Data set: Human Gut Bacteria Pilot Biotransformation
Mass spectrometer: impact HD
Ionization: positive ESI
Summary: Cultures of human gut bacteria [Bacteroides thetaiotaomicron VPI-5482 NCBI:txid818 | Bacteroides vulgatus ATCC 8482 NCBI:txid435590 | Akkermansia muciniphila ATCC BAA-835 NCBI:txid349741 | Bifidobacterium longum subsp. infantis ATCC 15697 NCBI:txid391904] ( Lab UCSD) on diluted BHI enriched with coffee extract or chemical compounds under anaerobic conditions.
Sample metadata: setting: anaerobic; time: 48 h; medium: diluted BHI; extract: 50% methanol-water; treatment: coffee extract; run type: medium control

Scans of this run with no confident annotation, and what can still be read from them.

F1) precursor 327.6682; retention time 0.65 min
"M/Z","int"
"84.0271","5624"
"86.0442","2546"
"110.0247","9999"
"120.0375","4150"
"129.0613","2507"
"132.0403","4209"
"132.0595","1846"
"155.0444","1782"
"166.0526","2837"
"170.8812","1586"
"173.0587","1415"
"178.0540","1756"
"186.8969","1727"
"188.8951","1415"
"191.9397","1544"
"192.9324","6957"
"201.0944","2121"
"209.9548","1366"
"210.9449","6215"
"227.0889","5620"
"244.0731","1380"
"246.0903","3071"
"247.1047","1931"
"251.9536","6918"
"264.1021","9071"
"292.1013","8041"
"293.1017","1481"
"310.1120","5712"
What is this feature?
No annotation.

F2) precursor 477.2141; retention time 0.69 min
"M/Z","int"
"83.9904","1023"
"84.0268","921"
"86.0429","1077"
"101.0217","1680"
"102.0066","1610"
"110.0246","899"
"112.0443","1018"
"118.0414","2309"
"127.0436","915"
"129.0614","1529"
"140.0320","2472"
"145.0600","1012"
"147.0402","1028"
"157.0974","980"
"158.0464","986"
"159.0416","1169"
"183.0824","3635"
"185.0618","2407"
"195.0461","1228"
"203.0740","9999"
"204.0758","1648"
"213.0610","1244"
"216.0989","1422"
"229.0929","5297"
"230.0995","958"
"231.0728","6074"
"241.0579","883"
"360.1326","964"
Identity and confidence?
Unknown.

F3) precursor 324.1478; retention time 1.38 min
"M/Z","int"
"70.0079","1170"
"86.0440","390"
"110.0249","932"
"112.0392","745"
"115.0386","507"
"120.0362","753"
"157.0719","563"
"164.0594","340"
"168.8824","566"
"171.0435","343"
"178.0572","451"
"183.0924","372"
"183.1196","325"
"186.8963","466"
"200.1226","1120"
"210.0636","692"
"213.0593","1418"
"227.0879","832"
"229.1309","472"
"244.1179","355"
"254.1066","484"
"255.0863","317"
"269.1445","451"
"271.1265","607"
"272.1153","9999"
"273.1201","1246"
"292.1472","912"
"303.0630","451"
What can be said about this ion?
Unknown.
